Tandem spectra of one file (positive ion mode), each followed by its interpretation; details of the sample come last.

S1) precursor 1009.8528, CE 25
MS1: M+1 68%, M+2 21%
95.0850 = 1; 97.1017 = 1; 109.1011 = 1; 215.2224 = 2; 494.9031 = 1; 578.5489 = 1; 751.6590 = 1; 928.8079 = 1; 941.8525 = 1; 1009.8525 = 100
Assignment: Composition C63H118KO6+; not identified further. Another ion of the same compound would help confirm this. Eluted at 18.5 min.

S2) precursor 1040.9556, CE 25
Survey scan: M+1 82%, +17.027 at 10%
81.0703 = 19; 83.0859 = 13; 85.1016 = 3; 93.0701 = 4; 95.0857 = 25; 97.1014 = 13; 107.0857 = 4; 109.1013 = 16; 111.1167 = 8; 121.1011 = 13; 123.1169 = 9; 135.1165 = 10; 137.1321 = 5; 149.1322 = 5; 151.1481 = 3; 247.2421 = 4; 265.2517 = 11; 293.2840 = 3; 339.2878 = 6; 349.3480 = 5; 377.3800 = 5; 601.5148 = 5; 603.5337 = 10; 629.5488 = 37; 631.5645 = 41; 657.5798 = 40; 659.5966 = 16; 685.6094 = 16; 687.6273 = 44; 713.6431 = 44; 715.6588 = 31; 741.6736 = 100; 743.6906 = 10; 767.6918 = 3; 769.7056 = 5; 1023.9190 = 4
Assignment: Ion formula probably C67H126NO6+. Eluted at 18.5 min.
Peak formulas, by exact mass: 81.0703 C6H9+; 83.0859 C6H11+; 95.0857 C7H11+; 97.1014 C7H13+; 109.1013 C8H13+; 111.1167 C8H15+; 121.1011 C9H13+; 123.1169 C9H15+; 135.1165 C10H15+; 137.1321 C10H17+; 149.1322 C11H17+; 603.5337 C39H71O4+; 629.5488 C41H73O4+; 631.5645 C41H75O4+; 657.5798 C43H77O4+; 659.5966 C43H79O4+; 687.6273 C45H83O4+; 713.6431 C47H85O4+; 715.6588 C47H87O4+; 741.6736 C49H89O4+; 743.6906 C49H91O4+; 769.7056 C51H93O4+

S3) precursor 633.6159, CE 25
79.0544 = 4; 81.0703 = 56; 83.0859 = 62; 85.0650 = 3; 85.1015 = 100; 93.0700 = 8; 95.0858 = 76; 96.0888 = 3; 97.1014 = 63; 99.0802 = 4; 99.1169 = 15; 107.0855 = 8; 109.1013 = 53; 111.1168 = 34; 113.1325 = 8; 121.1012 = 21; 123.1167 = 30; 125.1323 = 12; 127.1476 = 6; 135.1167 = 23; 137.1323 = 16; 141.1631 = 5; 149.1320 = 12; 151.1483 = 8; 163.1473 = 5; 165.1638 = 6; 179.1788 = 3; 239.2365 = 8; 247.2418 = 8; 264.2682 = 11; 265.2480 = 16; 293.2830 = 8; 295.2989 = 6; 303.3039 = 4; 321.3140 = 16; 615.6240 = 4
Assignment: Ranked ion formulas (unconfirmed): C42H81O3+ 0.89. Top candidate: [M+H]+ of C42H80O3. If C42H81O3+: peaks explained: 303.3039 C22H39+, 295.2989 C20H39O+, 293.2830 C20H37O+, 247.2418 C18H31+, 239.2365 C16H31O+, 165.1638 C12H21+, 163.1473 C12H19+, 151.1483 C11H19+, 149.1320 C11H17+, 141.1631 C10H21+, 137.1323 C10H17+, 135.1167 C10H15+, 127.1476 C9H19+, 125.1323 C9H17+, 123.1167 C9H15+, 121.1012 C9H13+, 113.1325 C8H17+, 111.1168 C8H15+, 109.1013 C8H13+, 107.0855 C8H11+, 99.1169 C7H15+, 99.0802 C6H11O+, 97.1014 C7H13+, 95.0858 C7H11+, 93.0700 C7H9+, 85.1015 C6H13+, 83.0859 C6H11+, 81.0703 C6H9+, 79.0544 C6H7+. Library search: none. The spectrum may be mixed. Eluted at 18.5 min.

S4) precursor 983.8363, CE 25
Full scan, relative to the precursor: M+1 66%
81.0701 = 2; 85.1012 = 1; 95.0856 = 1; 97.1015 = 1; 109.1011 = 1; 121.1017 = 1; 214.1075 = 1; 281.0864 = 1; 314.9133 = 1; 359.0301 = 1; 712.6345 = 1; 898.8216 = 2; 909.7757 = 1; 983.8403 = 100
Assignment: Composition C61H116KO6+; not identified further. Another ion of the same compound would help confirm this. Eluted at 18.5 min.

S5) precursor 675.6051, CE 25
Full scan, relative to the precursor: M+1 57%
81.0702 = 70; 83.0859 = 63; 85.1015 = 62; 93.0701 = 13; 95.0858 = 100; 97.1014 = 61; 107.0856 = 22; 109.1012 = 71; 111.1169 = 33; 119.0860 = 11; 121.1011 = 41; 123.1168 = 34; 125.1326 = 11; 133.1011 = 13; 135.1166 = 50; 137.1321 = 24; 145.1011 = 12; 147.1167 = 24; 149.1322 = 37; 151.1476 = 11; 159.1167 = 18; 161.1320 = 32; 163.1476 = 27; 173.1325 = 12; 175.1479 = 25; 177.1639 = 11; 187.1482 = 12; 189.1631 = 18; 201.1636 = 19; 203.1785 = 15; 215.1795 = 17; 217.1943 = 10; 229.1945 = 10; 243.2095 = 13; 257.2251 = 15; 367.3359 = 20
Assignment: Ranked ion formulas (unconfirmed): C47H79O2+ 0.86. Top candidate: [M+H]+ of C47H78O2. If C47H79O2+: fragment formulas: 367.3359 C27H43+, 229.1945 C17H25+, 217.1943 C16H25+, 215.1795 C16H23+, 201.1636 C15H21+, 189.1631 C14H21+, 187.1482 C14H19+, 177.1639 C13H21+, 175.1479 C13H19+, 173.1325 C13H17+, 163.1476 C12H19+, 161.1320 C12H17+, 159.1167 C12H15+, 151.1476 C11H19+, 149.1322 C11H17+, 147.1167 C11H15+, 145.1011 C11H13+, 137.1321 C10H17+, 135.1166 C10H15+, 133.1011 C10H13+, 125.1326 C9H17+, 123.1168 C9H15+, 121.1011 C9H13+, 119.0860 C9H11+, 111.1169 C8H15+, 109.1012 C8H13+, 107.0856 C8H11+, 97.1014 C7H13+, 95.0858 C7H11+, 93.0701 C7H9+, 85.1015 C6H13+, 83.0859 C6H11+, 81.0702 C6H9+. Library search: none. Eluted at 18.5 min.

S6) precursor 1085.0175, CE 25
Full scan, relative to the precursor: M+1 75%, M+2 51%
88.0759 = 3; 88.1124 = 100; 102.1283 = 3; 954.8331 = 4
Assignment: Ion formula probably C70H134NO6+. (p = 0.79). Eluted at 18.5 min.

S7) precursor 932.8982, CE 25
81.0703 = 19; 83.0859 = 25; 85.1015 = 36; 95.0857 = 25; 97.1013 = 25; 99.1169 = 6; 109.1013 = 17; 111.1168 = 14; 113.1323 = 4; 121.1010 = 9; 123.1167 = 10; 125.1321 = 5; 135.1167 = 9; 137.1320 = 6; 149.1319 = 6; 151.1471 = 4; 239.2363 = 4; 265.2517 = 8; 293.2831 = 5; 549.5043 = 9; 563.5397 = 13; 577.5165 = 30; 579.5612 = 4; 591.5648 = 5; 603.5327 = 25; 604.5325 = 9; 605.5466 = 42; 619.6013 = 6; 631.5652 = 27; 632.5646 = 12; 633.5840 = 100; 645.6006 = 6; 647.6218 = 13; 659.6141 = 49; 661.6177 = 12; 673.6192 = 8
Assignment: Ion formula probably C60H118NO5+. Another ion of the same compound would help confirm this. Eluted at 18.5 min.

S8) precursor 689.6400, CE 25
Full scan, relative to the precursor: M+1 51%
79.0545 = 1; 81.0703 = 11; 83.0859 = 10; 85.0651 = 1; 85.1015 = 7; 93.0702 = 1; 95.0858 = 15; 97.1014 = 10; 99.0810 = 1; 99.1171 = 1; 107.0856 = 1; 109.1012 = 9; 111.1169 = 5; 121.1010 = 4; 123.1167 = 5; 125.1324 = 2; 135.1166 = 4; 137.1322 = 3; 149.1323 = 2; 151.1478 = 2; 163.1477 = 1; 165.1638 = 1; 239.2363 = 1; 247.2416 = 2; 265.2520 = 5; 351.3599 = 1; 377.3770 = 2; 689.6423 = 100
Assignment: Ion C45H85O4+, likely [M+H-H2O]+ of C45H86O5; structure open. (p = 0.88). Eluted at 18.5 min.
Peak formulas, by exact mass: 79.0545 C6H7+; 81.0703 C6H9+; 83.0859 C6H11+; 85.1015 C6H13+; 93.0702 C7H9+; 95.0858 C7H11+; 97.1014 C7H13+; 99.0810 C6H11O+; 99.1171 C7H15+; 107.0856 C8H11+; 109.1012 C8H13+; 111.1169 C8H15+; 121.1010 C9H13+; 123.1167 C9H15+; 125.1324 C9H17+; 135.1166 C10H15+; 137.1322 C10H17+; 149.1323 C11H17+; 151.1478 C11H19+; 163.1477 C12H19+; 165.1638 C12H21+; 239.2363 C16H31O+; 247.2416 C18H31+; 265.2520 C18H33O+; 377.3770 C26H49O+; 689.6423 C45H85O4+ precursor

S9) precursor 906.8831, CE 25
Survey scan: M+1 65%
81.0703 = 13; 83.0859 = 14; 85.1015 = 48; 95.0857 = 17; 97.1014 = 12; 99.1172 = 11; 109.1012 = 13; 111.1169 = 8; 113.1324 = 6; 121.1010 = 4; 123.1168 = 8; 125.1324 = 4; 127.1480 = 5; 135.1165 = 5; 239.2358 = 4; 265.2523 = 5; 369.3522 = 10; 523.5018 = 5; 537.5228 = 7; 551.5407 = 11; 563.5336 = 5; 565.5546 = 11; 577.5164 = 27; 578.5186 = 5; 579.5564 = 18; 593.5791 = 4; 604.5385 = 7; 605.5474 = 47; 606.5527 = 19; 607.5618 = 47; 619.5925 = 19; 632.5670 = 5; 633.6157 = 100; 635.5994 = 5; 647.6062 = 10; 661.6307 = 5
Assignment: Fragments with one fitting formula: 135.1165 C10H15+, 123.1168 C9H15+, 113.1324 C8H17+, 111.1169 C8H15+, 109.1012 C8H13+, 99.1172 C7H15+, 97.1014 C7H13+, 95.0857 C7H11+, 85.1015 C6H13+, 83.0859 C6H11+, 81.0703 C6H9+. No confident formula. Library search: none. Eluted at 18.5 min.

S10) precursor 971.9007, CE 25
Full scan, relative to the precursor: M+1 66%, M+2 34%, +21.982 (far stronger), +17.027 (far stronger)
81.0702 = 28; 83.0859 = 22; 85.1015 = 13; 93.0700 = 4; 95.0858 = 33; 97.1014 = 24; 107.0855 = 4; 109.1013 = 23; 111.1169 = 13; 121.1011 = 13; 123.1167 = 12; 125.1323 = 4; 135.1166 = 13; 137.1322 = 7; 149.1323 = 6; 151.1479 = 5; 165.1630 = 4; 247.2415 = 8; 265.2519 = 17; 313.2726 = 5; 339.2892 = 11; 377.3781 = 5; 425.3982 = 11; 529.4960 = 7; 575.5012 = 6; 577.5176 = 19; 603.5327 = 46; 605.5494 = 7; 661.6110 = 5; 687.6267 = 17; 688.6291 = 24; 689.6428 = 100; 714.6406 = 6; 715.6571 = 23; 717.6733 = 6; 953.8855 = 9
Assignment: Ion formula probably C63H119O6+. Eluted at 18.5 min.
Peak formulas, by exact mass: 81.0702 C6H9+; 83.0859 C6H11+; 85.1015 C6H13+; 95.0858 C7H11+; 97.1014 C7H13+; 109.1013 C8H13+; 111.1169 C8H15+; 121.1011 C9H13+; 123.1167 C9H15+; 125.1323 C9H17+; 135.1166 C10H15+; 137.1322 C10H17+; 149.1323 C11H17+; 151.1479 C11H19+; 247.2415 C18H31+; 265.2519 C18H33O+; 339.2892 C21H39O3+; 377.3781 C26H49O+; 425.3982 C27H53O3+; 577.5176 C37H69O4+; 605.5494 C39H73O4+; 687.6267 C45H83O4+; 689.6428 C45H85O4+

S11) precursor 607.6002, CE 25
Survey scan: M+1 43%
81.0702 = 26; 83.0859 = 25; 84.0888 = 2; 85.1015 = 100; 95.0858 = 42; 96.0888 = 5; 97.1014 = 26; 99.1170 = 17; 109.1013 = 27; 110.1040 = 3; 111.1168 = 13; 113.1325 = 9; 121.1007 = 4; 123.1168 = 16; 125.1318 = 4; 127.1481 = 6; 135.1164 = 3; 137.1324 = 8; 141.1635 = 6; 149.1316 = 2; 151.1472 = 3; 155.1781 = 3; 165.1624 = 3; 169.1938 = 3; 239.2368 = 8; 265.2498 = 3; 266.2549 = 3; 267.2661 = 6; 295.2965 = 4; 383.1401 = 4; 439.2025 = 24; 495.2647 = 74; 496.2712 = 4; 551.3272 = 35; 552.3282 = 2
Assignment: Fragments with one fitting formula: 141.1635 C10H21+, 137.1324 C10H17+, 127.1481 C9H19+, 123.1168 C9H15+, 113.1325 C8H17+, 111.1168 C8H15+, 109.1013 C8H13+, 99.1170 C7H15+, 97.1014 C7H13+, 95.0858 C7H11+, 85.1015 C6H13+, 83.0859 C6H11+, 81.0702 C6H9+. No confident formula. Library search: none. Eluted at 18.5 min.

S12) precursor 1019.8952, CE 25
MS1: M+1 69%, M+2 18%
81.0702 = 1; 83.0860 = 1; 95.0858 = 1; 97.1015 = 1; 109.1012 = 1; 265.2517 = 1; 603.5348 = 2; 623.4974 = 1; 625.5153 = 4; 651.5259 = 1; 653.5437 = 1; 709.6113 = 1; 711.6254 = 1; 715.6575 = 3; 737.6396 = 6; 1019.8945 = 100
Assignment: Composition C65H120NaO6+; not identified further. (p = 0.96). Eluted at 18.5 min.
Peak formulas, by exact mass: 81.0702 C6H9+; 83.0860 C6H11+; 95.0858 C7H11+; 97.1015 C7H13+; 109.1012 C8H13+; 603.5348 C39H71O4+; 625.5153 C39H70NaO4+; 711.6254 C45H84NaO4+; 715.6575 C45H88NaO4+; 1019.8945 C65H120NaO6+ precursor

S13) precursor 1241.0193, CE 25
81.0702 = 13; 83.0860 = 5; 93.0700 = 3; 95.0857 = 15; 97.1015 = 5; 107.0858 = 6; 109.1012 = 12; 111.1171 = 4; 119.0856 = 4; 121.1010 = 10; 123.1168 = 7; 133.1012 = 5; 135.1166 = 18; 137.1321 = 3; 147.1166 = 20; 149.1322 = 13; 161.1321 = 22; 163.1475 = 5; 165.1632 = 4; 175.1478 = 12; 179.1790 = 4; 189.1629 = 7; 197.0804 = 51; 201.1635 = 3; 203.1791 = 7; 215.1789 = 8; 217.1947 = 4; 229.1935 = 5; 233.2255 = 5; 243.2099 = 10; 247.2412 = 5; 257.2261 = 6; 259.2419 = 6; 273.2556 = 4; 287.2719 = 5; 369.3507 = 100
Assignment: Fragments with one fitting formula: 161.1321 C12H17+, 149.1322 C11H17+, 147.1166 C11H15+, 135.1166 C10H15+, 123.1168 C9H15+, 121.1010 C9H13+, 109.1012 C8H13+, 107.0858 C8H11+, 97.1015 C7H13+, 95.0857 C7H11+, 81.0702 C6H9+. No confident formula. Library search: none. Eluted at 18.5 min.

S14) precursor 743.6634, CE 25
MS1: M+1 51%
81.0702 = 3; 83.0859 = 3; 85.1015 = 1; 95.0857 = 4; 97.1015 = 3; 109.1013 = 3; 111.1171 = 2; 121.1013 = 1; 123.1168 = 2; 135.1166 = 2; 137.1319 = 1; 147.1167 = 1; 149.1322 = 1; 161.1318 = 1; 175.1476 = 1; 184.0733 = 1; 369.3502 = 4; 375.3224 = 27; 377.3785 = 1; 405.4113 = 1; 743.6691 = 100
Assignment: Ranked ion formulas (unconfirmed): C47H87N2O4+ 0.57. If C47H87N2O4+: assigned ions: 375.3224 C20H43N2O4+, 161.1318 C12H17+, 149.1322 C11H17+, 147.1167 C11H15+, 135.1166 C10H15+, 123.1168 C9H15+, 121.1013 C9H13+, 111.1171 C8H15+, 109.1013 C8H13+, 97.1015 C7H13+, 95.0857 C7H11+, 83.0859 C6H11+, 81.0702 C6H9+. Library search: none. Eluted at 18.5 min.

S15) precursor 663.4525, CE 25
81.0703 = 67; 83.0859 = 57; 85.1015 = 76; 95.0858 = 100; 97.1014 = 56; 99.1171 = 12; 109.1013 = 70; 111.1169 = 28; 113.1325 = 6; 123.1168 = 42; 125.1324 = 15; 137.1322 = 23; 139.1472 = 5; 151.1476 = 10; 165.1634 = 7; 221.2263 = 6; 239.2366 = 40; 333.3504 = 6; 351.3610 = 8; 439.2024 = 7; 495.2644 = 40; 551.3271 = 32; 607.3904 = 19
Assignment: Likely Tris(2,4-di-tert-butylphenyl)phosphate, CC(C)(C)c1ccc(OP(=O)(Oc2ccc(C(C)(C)C)cc2C(C)(C)C)Oc2ccc(C(C)(C)C)cc2C(C)(C)C)c(C(C)(C)C)c1 (C42H63O4P, [M+H]+). This scan alone may not settle the call. (p = 0.74) The spectrum may be mixed. Eluted at 18.5 min.
Peak formulas, by exact mass: 81.0703 C6H9+; 83.0859 C6H11+; 85.1015 C6H13+; 95.0858 C7H11+; 97.1014 C7H13+; 99.1171 C7H15+; 109.1013 C8H13+; 111.1169 C8H15+; 113.1325 C8H17+; 123.1168 C9H15+; 125.1324 C9H17+; 137.1322 C10H17+; 151.1476 C11H19+; 165.1634 C12H21+; 221.2263 C16H29+; 239.2366 C16H31O+; 439.2024 C26H32O4P+; 551.3271 C34H48O4P+ (C8H16 lost); 607.3904 C38H56O4P+ (C4H8 lost)
Possible structures for C42H63O4P [M+H]+ (probability): Tris(2,4-di-tert-butylphenyl)phosphate, CC(C)(C)c1ccc(OP(=O)(Oc2ccc(C(C)(C)C)cc2C(C)(C)C)Oc2ccc(C(C)(C)C)cc2C(C)(C)C)c(C(C)(C)C)c1 (0.74); tris(3,5-ditert-butylphenyl) phosphate, CC(C)(C)c1cc(OP(=O)(Oc2cc(C(C)(C)C)cc(C(C)(C)C)c2)Oc2cc(C(C)(C)C)cc(C(C)(C)C)c2)cc(C(C)(C)C)c1 (0.04); none of these (0.22)

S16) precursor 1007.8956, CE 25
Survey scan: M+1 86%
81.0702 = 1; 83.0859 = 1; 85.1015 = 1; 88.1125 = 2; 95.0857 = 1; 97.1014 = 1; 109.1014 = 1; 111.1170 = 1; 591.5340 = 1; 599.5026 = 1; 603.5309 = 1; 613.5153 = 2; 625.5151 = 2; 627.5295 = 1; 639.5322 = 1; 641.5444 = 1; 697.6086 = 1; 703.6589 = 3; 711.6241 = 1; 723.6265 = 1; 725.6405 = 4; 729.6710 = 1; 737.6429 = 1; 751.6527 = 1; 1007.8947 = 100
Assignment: Ion C64H120NaO6+, likely [M+Na]+ of C64H120O6; structure open. (p = 0.88). Eluted at 18.6 min.
Peak formulas, by exact mass: 81.0702 C6H9+; 83.0859 C6H11+; 85.1015 C6H13+; 95.0857 C7H11+; 97.1014 C7H13+; 109.1014 C8H13+; 111.1170 C8H15+; 603.5309 C37H72NaO4+; 613.5153 C38H70NaO4+; 625.5151 C39H70NaO4+; 639.5322 C40H72NaO4+; 697.6086 C44H82NaO4+; 711.6241 C45H84NaO4+; 723.6265 C46H84NaO4+; 725.6405 C46H86NaO4+; 729.6710 C46H90NaO4+; 737.6429 C47H86NaO4+; 1007.8947 C64H120NaO6+ precursor

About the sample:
Source: Homo sapiens
Instrument: ABI Sciex 6600 TripleTOF
Genotype: wild type
Material: Cultured cells
Strain: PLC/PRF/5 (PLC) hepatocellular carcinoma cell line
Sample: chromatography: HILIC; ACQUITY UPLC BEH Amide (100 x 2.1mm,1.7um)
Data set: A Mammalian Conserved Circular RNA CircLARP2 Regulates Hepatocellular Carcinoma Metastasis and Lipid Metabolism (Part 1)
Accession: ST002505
